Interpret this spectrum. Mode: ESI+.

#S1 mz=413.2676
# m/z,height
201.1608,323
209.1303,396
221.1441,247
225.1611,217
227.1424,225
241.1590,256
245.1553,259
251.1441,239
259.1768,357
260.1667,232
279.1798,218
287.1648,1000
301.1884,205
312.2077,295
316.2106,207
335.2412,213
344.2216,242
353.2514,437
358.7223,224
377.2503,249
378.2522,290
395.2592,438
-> Ion formula probably C26H37O4+. Some main peaks are unassigned, so the spectrum may be mixed. Eluted at 4.4 min.

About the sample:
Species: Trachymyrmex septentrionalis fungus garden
Mass spectrometer: maXis
Material: fungus garden
Method: C18 reversed phase, ESI, maXis Q-TOF
Extract: dichloromethane/methanol
Data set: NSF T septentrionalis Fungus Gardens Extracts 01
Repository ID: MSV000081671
